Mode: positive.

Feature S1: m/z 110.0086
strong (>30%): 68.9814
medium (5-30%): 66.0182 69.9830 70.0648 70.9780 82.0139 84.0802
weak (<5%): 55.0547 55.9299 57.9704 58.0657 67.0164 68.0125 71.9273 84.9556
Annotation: Likely inorganic or metal-containing ion. tR 60 s.

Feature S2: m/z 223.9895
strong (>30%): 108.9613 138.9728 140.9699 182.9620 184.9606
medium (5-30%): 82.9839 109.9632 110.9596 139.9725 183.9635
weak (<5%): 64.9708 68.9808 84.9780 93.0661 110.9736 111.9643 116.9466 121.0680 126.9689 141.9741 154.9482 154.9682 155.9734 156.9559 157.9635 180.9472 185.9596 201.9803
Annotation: Likely inorganic or metal-containing ion. tR 61 s.

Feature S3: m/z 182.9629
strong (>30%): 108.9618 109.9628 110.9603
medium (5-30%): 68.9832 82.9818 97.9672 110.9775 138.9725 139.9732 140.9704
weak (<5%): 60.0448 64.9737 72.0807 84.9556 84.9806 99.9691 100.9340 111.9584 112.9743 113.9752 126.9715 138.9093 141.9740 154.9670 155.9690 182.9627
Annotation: Likely inorganic or metal-containing ion. tR 62 s.

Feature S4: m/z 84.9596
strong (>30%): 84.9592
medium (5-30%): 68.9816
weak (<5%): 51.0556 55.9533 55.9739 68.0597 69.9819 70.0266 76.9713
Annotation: Likely inorganic or metal-containing ion. tR 62 s.

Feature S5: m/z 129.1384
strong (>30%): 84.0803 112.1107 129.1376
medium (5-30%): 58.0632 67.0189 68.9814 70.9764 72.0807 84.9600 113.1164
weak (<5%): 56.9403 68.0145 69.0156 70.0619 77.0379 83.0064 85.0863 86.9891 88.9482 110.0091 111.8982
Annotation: Ion formula probably C7H17N2+. Another ion of the same compound would help confirm this. tR 63 s.

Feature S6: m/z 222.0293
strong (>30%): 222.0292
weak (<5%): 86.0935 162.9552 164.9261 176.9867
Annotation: Likely inorganic or metal-containing ion. tR 76 s.

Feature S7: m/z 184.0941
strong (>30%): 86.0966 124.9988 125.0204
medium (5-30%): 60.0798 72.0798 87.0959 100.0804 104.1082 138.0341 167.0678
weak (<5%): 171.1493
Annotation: Likely formula C7H15NO3 ([M+Na]+, ion C7H15NNaO3+). Another ion of the same compound would help confirm this. tR 80 s.
Peaks:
- 167.0678 C7H12NaO3+ (NH3 lost)
- 125.0204 C4H6NaO3+ (C3H9N lost)
- 86.0966 C5H12N+ (C2H3NaO3 lost)
- 72.0798 C4H10N+ (C3H5NaO3 lost)
- 60.0798 C3H10N+ (C4H5NaO3 lost)

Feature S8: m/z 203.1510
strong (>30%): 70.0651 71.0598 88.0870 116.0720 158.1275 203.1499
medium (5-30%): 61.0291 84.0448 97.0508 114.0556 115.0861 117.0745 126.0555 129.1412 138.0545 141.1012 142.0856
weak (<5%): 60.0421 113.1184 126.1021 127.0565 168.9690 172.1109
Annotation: [M+H]+ of C8H18N4O2; best candidate, uncertain: Symmetric dimethylarginine, CN=C(NC)NCCCC(N)C(=O)O. Likely class: Carboxylic acids and derivatives. tR 85 s.
Ranked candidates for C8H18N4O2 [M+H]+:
- Symmetric dimethylarginine, CN=C(NC)NCCCC(N)C(=O)O, p=0.50
- N,N-dimethylarginine, [H]N=C(NCCCC(N)C(=O)O)N(C)C, p=0.12
- something else, p=0.38
Peaks:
- 203.1499 C8H19N4O2+ precursor
- 142.0856 C7H12NO2+ (CH7N3 lost)
- 141.1012 C7H13N2O+ (CH6N2O lost)
- 115.0861 C5H11N2O+ (C3H8N2O lost)
- 114.0556 C5H8NO2+ (C3H11N3 lost)
- 88.0870 C3H10N3+ (C5H9NO2 lost)
- 84.0448 C4H6NO+ (C4H13N3O lost)
- 71.0598 C3H7N2+ (C5H12N2O2 lost)
- 70.0651 C4H8N+ (C4H11N3O2 lost)
- 61.0291 C2H5O2+ (C6H14N4 lost)

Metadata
Organism or sample type: Homo sapiens
Acquired on: 6545 Q-TOF LC/MS
Run details: material: lung cancer cell lysate; strain: A549
Data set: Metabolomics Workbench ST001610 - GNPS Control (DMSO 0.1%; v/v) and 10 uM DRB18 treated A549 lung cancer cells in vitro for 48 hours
